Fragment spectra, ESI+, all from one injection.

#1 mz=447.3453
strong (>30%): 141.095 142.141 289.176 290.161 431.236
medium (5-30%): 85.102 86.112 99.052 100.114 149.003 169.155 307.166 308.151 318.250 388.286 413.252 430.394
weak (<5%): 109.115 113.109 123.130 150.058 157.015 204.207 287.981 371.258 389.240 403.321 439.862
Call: Ion formula probably C28H47O4+. Much of the strong signal is not assigned to this ion. Observed at 1179 s.

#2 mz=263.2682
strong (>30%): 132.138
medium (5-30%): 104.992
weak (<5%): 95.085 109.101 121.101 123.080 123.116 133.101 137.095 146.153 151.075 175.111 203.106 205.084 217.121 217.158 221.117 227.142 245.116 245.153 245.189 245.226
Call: Ion formula probably C14H35N2O2+. Observed at 1182 s.
Assigned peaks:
- 132.138 C7H18NO+

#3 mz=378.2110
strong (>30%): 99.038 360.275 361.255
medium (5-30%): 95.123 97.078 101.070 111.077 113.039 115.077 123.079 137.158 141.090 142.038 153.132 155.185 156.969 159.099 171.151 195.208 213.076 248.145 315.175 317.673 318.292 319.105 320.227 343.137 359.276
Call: Ion formula probably C17H32NO8+. This scan alone may not settle the call. Observed at 1189 s.

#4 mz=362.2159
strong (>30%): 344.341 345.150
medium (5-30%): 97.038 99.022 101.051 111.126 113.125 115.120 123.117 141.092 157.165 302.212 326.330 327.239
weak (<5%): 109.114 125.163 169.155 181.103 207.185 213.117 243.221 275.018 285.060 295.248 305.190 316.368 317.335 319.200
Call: Composition C17H32NO7+; not identified further. This scan alone may not settle the call. Observed at 1196 s.

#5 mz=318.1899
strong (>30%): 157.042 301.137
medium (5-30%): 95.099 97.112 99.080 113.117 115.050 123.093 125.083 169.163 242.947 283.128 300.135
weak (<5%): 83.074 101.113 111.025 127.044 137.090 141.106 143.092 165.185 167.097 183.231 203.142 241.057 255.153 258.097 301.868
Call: Composition C15H28NO6+; not identified further. This scan alone may not settle the call. Much of the strong signal is not assigned to this ion. Observed at 1197 s.

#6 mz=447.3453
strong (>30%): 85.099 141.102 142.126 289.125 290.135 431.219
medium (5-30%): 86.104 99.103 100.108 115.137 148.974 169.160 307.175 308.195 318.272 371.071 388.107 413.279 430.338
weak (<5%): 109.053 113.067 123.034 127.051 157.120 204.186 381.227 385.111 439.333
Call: Ion formula probably C28H47O4+. This scan alone may not settle the call. Much of the strong signal is not assigned to this ion. Observed at 1199 s.

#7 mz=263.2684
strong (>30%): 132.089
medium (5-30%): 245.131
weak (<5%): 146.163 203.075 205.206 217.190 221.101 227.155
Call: Ion formula probably C14H35N2O2+. This scan alone may not settle the call. Observed at 1205 s.

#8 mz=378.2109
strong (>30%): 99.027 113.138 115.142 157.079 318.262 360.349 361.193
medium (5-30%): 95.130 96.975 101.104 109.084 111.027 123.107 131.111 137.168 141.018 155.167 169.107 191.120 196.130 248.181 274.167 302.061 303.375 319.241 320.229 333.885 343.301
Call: Ion formula probably C17H32NO8+. This scan alone may not settle the call. Observed at 1219 s.

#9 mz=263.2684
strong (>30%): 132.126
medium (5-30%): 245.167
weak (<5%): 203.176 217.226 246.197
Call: Ion formula probably C14H35N2O2+. This scan alone may not settle the call. Observed at 1236 s.

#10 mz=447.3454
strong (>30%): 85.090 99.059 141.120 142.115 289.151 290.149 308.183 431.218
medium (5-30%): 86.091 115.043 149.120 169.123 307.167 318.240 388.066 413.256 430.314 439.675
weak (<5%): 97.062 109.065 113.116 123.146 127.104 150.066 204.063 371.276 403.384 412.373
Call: Ion formula probably C28H47O4+. This scan alone may not settle the call. Much of the strong signal is not assigned to this ion. Observed at 1240 s.

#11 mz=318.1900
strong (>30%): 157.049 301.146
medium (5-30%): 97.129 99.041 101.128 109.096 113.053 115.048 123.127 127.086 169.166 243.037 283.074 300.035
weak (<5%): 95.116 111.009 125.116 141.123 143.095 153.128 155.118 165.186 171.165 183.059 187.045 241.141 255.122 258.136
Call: Composition C15H28NO6+; not identified further. This scan alone may not settle the call. Much of the strong signal is not assigned to this ion. Observed at 1246 s.

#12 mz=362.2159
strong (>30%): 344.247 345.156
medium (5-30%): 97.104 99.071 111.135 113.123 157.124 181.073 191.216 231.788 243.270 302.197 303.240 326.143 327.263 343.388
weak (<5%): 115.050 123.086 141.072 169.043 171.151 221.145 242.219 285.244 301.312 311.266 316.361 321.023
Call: Composition C17H32NO7+; not identified further. This scan alone may not settle the call. Observed at 1251 s.

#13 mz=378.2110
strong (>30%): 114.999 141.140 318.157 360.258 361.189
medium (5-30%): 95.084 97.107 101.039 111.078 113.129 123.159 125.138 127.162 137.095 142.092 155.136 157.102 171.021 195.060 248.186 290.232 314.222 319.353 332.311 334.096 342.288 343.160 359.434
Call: Ion formula probably C17H32NO8+. This scan alone may not settle the call. Observed at 1260 s.

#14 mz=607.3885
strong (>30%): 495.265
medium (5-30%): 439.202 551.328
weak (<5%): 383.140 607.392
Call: Likely formula C38H55O4P ([M+H]+, ion C38H56O4P+). Observed at 1272 s.
Candidates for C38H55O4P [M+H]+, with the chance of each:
- 16% CC(C)(C)c1ccc(OP(=O)(Oc2ccc(C(C)(C)C)cc2C(C)(C)C)Oc2ccc(C(C)(C)C)cc2C(C)(C)C)cc1 (in silico)
- 4% (2-tert-butylphenyl) bis(2,4-ditert-butylphenyl) phosphate, CC(C)(C)c1ccc(OP(=O)(Oc2ccccc2C(C)(C)C)Oc2ccc(C(C)(C)C)cc2C(C)(C)C)c(C(C)(C)C)c1
- 80% none of these
Assigned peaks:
- 607.392 C38H56O4P+ precursor
- 551.328 C34H48O4P+ (C4H8 lost)
- 495.265 C30H40O4P+
- 439.202 C26H32O4P+

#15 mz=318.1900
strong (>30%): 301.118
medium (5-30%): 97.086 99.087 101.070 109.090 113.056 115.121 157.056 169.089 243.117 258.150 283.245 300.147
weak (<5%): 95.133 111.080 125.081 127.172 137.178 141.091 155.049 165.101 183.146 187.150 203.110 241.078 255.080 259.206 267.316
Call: Composition C15H28NO6+; not identified further. This scan alone may not settle the call. Much of the strong signal is not assigned to this ion. Observed at 1281 s.

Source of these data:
Instrument: LTQ Velos ETD
Study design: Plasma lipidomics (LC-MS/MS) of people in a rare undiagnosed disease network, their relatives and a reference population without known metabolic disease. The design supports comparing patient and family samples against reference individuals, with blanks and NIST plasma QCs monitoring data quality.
Run type: blank
Method: LC-MS/MS lipidomics positive mode
Study: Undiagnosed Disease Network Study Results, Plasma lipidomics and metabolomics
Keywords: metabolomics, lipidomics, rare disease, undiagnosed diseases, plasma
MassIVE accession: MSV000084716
